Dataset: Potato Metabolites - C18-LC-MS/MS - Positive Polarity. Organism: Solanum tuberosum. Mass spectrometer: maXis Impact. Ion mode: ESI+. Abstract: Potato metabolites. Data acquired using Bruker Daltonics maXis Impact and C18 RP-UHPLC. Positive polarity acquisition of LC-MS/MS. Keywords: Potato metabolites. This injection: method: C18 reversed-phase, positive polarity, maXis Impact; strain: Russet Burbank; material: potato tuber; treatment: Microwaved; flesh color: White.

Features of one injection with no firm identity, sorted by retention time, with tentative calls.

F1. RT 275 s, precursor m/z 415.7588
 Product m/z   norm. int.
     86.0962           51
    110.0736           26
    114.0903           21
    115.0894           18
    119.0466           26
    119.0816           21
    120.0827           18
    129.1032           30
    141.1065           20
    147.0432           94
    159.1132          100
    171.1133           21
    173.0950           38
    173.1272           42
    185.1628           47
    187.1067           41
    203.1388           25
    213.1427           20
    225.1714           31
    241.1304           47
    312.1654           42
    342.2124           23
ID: By mass alone: 86.0962 C5H12N+.

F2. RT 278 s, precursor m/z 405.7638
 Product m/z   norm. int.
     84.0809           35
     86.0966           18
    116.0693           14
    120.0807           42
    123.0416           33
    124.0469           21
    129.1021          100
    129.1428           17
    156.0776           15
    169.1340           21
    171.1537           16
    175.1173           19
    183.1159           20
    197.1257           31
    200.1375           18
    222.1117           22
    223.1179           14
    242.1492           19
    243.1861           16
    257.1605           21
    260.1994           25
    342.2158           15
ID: By mass alone: 86.0966 C5H12N+, 84.0809 C5H10N+.

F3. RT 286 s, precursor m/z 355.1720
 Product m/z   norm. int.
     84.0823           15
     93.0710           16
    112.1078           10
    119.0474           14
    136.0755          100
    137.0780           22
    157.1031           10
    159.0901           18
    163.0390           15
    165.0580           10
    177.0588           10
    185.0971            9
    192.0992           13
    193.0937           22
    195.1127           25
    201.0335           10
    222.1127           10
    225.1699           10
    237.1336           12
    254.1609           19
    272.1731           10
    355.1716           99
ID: By mass alone: 93.0710 C7H9+.

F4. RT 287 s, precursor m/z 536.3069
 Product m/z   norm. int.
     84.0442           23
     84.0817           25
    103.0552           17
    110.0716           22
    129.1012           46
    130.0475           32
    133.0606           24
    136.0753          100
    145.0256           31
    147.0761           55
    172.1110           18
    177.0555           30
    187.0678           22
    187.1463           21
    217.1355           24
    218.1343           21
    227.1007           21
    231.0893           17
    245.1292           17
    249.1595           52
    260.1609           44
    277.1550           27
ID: By mass alone: 103.0552 C8H7+, 84.0817 C5H10N+, 84.0442 C4H6NO+.

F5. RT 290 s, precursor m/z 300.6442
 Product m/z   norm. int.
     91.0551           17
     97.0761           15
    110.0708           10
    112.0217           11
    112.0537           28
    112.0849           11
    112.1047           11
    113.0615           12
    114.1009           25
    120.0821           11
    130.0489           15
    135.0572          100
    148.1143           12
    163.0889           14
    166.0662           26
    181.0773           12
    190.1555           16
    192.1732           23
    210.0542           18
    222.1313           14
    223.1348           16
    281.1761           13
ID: By mass alone: 97.0761 C5H9N2+, 91.0551 C7H7+.

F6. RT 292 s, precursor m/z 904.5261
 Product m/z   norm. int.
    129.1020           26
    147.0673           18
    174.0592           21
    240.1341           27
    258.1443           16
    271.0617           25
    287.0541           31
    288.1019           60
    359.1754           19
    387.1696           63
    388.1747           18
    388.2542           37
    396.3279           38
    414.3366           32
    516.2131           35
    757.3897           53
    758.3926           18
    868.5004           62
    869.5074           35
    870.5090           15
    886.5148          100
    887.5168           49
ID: Neutral losses: H2O to 886.5148, 2 H2O to 868.5004.

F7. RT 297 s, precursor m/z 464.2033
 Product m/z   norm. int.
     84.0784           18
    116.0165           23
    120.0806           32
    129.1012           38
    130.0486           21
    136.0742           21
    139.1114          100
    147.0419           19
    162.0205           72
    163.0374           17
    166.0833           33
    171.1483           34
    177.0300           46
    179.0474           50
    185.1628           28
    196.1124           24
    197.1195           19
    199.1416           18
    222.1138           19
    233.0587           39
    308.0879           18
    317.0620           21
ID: Not annotated.

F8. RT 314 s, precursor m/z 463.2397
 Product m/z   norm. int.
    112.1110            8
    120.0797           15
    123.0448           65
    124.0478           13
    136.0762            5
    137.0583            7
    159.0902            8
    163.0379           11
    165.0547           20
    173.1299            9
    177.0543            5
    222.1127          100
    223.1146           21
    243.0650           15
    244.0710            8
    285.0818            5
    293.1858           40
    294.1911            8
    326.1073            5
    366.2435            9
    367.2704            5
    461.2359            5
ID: By mass alone: 123.0448 C7H7O2+, 112.1110 C7H14N+.

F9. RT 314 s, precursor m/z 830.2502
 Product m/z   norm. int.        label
    120.0829            8
    124.0406           16
    129.1033            8
    142.0851            7
    145.0255            6
    146.0637            8
    160.1015            7
    168.0661            7  C8H10NO3+
    175.0354           20
    177.0551           56   C10H9O3+
    207.0639          100  C11H11O4+
    211.1367            7
    213.1186            7
    222.1172            7
    295.0669            8 C10H15O10+
    325.2210            7
    351.1104           11 C20H17NO5+•
    369.1154           16
    695.3707            7
    795.0726            7
    827.3842            9
    828.3915            6
ID: Best ion formula, uncertain: C39H44NO19+.

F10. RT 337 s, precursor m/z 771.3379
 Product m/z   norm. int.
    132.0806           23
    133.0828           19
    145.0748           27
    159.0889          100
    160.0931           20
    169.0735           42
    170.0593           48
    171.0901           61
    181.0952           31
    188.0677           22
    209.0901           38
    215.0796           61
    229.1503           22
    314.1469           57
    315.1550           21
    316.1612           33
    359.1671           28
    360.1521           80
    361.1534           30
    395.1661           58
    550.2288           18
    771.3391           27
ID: By mass alone: 132.0806 C9H10N+.

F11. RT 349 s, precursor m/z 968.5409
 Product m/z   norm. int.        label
    118.0897            4
    147.0644           11   C6H11O4+
    149.1302            5
    255.2096            6    C19H27+
    271.2032            8
    381.3168           13   C27H41O+
    399.3241           14  C27H43O2+
    400.3307            8
    413.3054           14  C27H41O3+
    414.3100            7
    415.3170            5
    416.3180            6 C26H42NO3+
    417.3390           10
    418.3432            7
    852.5081          100 C45H74NO14+
    853.5134           56 C42H77O17+
    854.5148           17
    855.5080            5 C45H75O15+
    868.4973            7
    869.5059            5 C42H77O18+ (loss of C4H5NO2)
    883.4677           19 C45H71O17+ (loss of CH11NO3)
    884.4703           12 C44H70NO17+ (loss of C2H12O3)
ID: Best ion formula, uncertain: C46H82NO20+.

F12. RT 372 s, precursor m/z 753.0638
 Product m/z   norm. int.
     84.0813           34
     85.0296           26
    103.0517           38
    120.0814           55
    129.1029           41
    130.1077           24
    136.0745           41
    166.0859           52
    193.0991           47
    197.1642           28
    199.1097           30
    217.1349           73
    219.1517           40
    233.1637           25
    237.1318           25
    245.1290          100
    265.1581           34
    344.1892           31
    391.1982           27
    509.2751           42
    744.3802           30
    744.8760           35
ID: By mass alone: 85.0296 C4H5O2+, 84.0813 C5H10N+.

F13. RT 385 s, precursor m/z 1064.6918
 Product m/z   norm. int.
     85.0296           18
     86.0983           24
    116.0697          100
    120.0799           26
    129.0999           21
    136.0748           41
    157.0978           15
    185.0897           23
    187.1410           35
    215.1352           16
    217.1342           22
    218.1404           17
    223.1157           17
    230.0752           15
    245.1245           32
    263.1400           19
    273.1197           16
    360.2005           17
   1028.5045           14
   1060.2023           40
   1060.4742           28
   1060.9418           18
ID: By mass alone: 116.0697 C5H10NO2+, 85.0296 C4H5O2+.

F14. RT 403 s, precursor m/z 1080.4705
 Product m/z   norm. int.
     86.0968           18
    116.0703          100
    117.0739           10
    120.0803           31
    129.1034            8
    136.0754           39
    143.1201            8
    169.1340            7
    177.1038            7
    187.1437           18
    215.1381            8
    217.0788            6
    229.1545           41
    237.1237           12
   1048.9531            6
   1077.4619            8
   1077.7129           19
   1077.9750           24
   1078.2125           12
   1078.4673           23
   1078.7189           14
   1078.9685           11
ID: By mass alone: 116.0703 C5H10NO2+, 86.0968 C5H12N+.

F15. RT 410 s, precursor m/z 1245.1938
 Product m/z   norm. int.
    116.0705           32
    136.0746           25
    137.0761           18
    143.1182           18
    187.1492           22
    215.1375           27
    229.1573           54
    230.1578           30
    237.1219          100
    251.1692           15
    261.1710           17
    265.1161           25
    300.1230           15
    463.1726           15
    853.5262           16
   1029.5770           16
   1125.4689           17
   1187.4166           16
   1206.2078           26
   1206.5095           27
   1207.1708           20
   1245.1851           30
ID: By mass alone: 116.0705 C5H10NO2+.
